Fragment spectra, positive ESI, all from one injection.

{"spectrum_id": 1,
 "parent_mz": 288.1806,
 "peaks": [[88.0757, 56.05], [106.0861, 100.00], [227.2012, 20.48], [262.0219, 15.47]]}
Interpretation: Ion formula C14H26NO5+; adduct and structure open. This scan alone may not settle the call. Confidence 0.95. The spectrum may be mixed. Retention time: 393 s. Energy setting: 30.
Fragment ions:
- 88.0757 = C4H10NO+
- 106.0861 = C4H12NO2+

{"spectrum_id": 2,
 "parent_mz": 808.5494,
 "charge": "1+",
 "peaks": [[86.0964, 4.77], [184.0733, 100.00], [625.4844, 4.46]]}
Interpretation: Best ion formula, uncertain: C45H79NO9P+. Retention time: 394 s. Energy setting: 30.
Fragment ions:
- 86.0964 = C5H12N+
- 184.0733 = C5H15NO4P+

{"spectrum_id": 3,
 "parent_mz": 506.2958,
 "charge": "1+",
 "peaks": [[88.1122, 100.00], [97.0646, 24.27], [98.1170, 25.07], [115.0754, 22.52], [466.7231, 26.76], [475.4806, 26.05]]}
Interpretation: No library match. Candidate ion formulas, none certain: C24H44NO10+ (56% of fragment height). Fragments with one fitting formula: 115.0754 C6H11O2+, 97.0646 C6H9O+, 88.1122 C5H14N+. The spectrum may be mixed. Retention time: 391 s. Energy setting: 30.

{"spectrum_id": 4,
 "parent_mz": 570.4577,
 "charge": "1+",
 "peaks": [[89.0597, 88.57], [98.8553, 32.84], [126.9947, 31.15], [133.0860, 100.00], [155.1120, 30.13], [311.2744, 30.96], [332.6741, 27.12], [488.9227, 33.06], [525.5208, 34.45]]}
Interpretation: Ion formula C29H64NO9+; adduct and structure open. This scan alone may not settle the call. Retention time: 391 s. Energy setting: 30.

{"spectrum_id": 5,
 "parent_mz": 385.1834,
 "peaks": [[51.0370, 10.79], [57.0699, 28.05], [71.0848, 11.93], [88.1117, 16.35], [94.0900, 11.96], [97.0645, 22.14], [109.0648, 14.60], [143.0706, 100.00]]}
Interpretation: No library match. Formula: undetermined. Fragments with one fitting formula: 109.0648 C7H9O+, 97.0645 C6H9O+, 88.1117 C5H14N+, 57.0699 C4H9+. The spectrum may be mixed. Retention time: 391 s. Energy setting: 30.

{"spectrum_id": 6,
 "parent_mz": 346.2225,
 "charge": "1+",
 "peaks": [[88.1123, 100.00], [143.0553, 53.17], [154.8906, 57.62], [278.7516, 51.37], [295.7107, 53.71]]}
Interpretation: Best ion formula, uncertain: C17H32NO6+. This scan alone may not settle the call. Some main peaks are unassigned, so the spectrum may be mixed. Retention time: 394 s. Energy setting: 30.

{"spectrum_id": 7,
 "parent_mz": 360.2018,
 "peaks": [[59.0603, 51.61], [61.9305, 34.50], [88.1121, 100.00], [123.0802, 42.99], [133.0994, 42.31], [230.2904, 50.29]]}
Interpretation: Best ion formula, uncertain: C17H30NO7+. Another ion of the same compound would help confirm this. Some main peaks are unassigned, so the spectrum may be mixed. The spectrum may be mixed. Retention time: 391 s. Energy setting: 30.

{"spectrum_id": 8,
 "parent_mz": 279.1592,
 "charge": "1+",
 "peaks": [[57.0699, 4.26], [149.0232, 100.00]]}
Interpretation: Tentatively Dibutyl phthalate, CCCCOC(=O)c1ccccc1C(=O)OCCCC or a related isomer (C16H22O4, [M+H]+). Class: Benzene and substituted derivatives. Confidence 0.55. Retention time: 395 s. Energy setting: 30.
Fragment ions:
- 57.0699 = C4H9+
- 149.0232 = C8H5O3+
Structure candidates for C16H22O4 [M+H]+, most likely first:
- Dibutyl phthalate, CCCCOC(=O)c1ccccc1C(=O)OCCCC (0.55)
- Diisobutyl phthalate, CC(C)COC(=O)c1ccccc1C(=O)OCC(C)C (0.11)
- other (0.34)

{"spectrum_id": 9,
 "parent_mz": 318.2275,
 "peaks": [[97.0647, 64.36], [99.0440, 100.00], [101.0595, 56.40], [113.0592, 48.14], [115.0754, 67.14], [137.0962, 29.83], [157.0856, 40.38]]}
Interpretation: Best ion formula, uncertain: C16H32NO5+. Confidence 0.83. The spectrum may be mixed. Retention time: 393 s. Energy setting: 30.
Fragment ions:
- 97.0647 = C6H9O+
- 99.0440 = C5H7O2+
- 101.0595 = C5H9O2+
- 113.0592 = C6H9O2+
- 115.0754 = C6H11O2+
- 137.0962 = C9H13O+
- 157.0856 = C8H13O3+

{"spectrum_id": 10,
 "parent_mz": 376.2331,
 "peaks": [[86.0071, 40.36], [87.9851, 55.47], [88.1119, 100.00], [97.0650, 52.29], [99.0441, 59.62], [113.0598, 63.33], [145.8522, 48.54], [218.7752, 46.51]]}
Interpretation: Best ion formula, uncertain: C18H34NO7+. This scan alone may not settle the call. Confidence 0.87. Retention time: 395 s. Energy setting: 30.
Fragment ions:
- 88.1119 = C5H14N+
- 97.0650 = C6H9O+
- 99.0441 = C5H7O2+
- 113.0598 = C6H9O2+

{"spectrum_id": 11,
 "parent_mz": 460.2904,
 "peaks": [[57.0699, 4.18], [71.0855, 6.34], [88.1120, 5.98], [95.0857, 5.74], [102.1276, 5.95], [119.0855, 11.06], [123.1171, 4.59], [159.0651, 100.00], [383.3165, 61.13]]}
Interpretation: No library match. Formula: undetermined. Fragments with one fitting formula: 159.0651 C7H11O4+, 119.0855 C9H11+, 102.1276 C6H16N+, 95.0857 C7H11+, 88.1120 C5H14N+, 71.0855 C5H11+. The spectrum may be mixed. Retention time: 393 s. Energy setting: 30.

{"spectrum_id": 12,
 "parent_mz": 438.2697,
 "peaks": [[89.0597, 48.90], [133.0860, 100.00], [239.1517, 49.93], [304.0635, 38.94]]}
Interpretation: Best ion formula, uncertain: C20H40NO9+. Another ion of the same compound would help confirm this. Confidence 0.79. Retention time: 391 s. Energy setting: 30.
Fragment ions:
- 89.0597 = C4H9O2+
- 133.0860 = C6H13O3+
- 239.1517 = C13H21NO3+•

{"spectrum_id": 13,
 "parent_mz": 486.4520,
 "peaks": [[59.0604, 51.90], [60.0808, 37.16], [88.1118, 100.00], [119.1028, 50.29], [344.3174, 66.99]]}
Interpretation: Best ion formula, uncertain: C29H60NO4+. This scan alone may not settle the call. The spectrum may be mixed. Retention time: 394 s. Energy setting: 30.

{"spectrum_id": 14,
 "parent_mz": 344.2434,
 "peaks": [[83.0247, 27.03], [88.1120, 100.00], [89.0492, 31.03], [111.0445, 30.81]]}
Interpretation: Ion formula C18H34NO5+; adduct and structure open. This scan alone may not settle the call. Confidence 0.91. The spectrum may be mixed. Retention time: 392 s. Energy setting: 30.
Fragment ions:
- 88.1120 = C5H14N+
- 111.0445 = C6H7O2+

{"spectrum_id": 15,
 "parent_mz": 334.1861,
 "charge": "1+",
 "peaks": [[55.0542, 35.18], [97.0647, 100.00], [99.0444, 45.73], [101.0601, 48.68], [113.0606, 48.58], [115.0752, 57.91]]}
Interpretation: Likely formula C15H24O7 ([M+NH4]+, ion C15H28NO7+). Confidence 0.78. Retention time: 392 s. Energy setting: 30.
Fragment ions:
- 55.0542 = C4H7+
- 97.0647 = C6H9O+
- 99.0444 = C5H7O2+
- 101.0601 = C5H9O2+
- 115.0752 = C6H11O2+

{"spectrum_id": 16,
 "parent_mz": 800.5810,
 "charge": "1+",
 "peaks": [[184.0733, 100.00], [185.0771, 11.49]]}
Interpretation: Likely the lipid PC 36:3;O (C44H82NO9P, [M+H]+). Confidence 0.87. Retention time: 393 s. Energy setting: 30.
Fragment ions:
- 184.0733 = C5H15NO4P+

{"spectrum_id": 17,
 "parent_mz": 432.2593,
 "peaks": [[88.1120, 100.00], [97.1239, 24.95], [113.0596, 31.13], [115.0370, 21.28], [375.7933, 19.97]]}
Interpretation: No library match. Formula: undetermined. Fragments with one fitting formula: 113.0596 C6H9O2+, 88.1120 C5H14N+. The spectrum may be mixed. Retention time: 392 s. Energy setting: 30.

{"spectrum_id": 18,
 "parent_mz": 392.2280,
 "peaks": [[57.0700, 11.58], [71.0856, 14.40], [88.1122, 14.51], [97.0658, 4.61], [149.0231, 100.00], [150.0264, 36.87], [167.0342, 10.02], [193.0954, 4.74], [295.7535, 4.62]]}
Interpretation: Best ion formula, uncertain: C18H34NO8+. Another ion of the same compound would help confirm this. Confidence 0.67. The spectrum may be mixed. Retention time: 392 s. Energy setting: 30.
Fragment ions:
- 57.0700 = C4H9+
- 71.0856 = C5H11+
- 88.1122 = C5H14N+
- 149.0231 = C8H5O3+
- 167.0342 = C8H7O4+

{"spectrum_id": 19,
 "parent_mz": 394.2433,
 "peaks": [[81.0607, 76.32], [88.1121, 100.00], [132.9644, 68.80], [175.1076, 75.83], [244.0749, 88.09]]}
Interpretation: Best ion formula, uncertain: C18H36NO8+. Another ion of the same compound would help confirm this. Some main peaks are unassigned, so the spectrum may be mixed. The spectrum may be mixed. Retention time: 395 s. Energy setting: 30.

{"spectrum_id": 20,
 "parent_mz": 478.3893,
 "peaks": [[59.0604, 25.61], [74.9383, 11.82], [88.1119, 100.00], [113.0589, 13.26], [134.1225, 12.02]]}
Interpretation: Best ion formula, uncertain: C29H52NO4+. Class: Steroids and steroid derivatives. Confidence 0.53. The spectrum may be mixed. Retention time: 394 s. Energy setting: 30.
Fragment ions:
- 88.1119 = C5H14N+
- 113.0589 = C6H9O2+

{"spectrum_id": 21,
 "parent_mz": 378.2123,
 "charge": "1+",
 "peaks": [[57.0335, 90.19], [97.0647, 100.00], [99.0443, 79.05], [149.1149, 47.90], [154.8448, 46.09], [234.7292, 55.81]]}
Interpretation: Best ion formula, uncertain: C17H32NO8+. This scan alone may not settle the call. Confidence 0.89. Retention time: 395 s. Energy setting: 30.
Fragment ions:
- 57.0335 = C3H5O+
- 97.0647 = C6H9O+
- 99.0443 = C5H7O2+
Structure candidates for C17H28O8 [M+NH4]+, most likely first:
- C(OCC(COCC1CO1)(COCC1CO1)COCC1CO1)C1CO1 (0.15)
- other (0.85)

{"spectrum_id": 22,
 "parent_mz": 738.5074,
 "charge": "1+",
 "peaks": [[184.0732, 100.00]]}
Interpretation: Best ion formula, uncertain: C41H73NO8P+. Confidence 0.66. Retention time: 391 s. Energy setting: 30.
Fragment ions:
- 184.0732 = C5H15NO4P+

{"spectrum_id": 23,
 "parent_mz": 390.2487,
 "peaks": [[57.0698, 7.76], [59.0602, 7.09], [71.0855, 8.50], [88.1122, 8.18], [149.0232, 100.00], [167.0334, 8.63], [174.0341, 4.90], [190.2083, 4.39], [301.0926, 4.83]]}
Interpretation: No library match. Formula: undetermined. Fragments with one fitting formula: 88.1122 C5H14N+, 71.0855 C5H11+, 59.0602 C2H7N2+, 57.0698 C4H9+. Retention time: 392 s. Energy setting: 30.

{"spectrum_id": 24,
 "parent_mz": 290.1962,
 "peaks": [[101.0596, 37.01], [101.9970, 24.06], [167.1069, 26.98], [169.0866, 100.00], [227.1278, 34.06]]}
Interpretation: Best ion formula, uncertain: C14H28NO5+. This scan alone may not settle the call. Some main peaks are unassigned, so the spectrum may be mixed. The spectrum may be mixed. Retention time: 392 s. Energy setting: 30.

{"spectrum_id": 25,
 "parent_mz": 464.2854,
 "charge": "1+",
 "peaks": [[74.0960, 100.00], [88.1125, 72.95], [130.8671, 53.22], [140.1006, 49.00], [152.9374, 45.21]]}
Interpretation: Best ion formula, uncertain: C22H42NO9+. Another ion of the same compound would help confirm this. Confidence 0.87. The spectrum may be mixed. Retention time: 392 s. Energy setting: 30.
Fragment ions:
- 74.0960 = C4H12N+
- 88.1125 = C5H14N+

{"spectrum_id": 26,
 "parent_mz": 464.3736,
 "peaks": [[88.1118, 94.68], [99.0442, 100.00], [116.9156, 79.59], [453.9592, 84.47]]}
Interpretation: Best ion formula, uncertain: C28H50NO4+. This scan alone may not settle the call. Confidence 0.79. The spectrum may be mixed. Retention time: 395 s. Energy setting: 30.
Fragment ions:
- 88.1118 = C5H14N+
- 99.0442 = C5H7O2+

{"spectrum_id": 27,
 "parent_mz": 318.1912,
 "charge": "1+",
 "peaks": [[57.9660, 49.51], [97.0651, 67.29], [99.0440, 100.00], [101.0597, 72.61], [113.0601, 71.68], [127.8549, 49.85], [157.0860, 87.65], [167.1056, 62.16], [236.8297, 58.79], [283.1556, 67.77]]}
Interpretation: Likely formula C15H24O6 ([M+NH4]+, ion C15H28NO6+). This scan alone may not settle the call. Confidence 0.87. Retention time: 395 s. Energy setting: 30.
Fragment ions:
- 97.0651 = C6H9O+
- 99.0440 = C5H7O2+
- 101.0597 = C5H9O2+
- 113.0601 = C6H9O2+
- 157.0860 = C8H13O3+
- 167.1056 = C10H15O2+

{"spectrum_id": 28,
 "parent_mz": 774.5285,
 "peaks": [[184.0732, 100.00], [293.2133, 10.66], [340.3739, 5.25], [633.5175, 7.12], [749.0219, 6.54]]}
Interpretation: A weak lead: PS 35:2, C41H76NO10P, [M+H]+. This scan alone may not settle the call. Confidence 0.66. Retention time: 394 s. Energy setting: 30.
Fragment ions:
- 184.0732 = C5H15NO4P+
- 293.2133 = C21H27N+•

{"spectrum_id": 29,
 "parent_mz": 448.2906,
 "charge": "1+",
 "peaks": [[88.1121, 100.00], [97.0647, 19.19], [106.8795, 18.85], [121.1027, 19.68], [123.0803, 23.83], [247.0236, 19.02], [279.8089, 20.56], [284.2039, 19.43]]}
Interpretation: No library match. Candidate ion formulas, none certain: C22H42NO8+ (47% of fragment height). Fragments with one fitting formula: 123.0803 C8H11O+, 97.0647 C6H9O+, 88.1121 C5H14N+. Retention time: 394 s. Energy setting: 30.

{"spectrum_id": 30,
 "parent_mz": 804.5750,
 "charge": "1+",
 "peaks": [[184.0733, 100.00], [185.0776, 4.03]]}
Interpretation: Likely formula C43H82NO10P ([M+H]+, ion C43H83NO10P+). Class: Glycerophospholipids. Confidence 0.72. Retention time: 393 s. Energy setting: 30.
Fragment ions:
- 184.0733 = C5H15NO4P+

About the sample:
Organism: Caenorhabditis elegans
Acquired on: Thermo Orbitrap ID-X Tribrid
Method: positive mode lipidomics, C18
Genotype: osm-8(dr170) mutant
Material: whole worms (day 1 adults)
Time: day 1 adult
Medium: NGM plates with OP50, 51 mM NaCl
Sample metadata: sample source: C.Elegans tissue
Title: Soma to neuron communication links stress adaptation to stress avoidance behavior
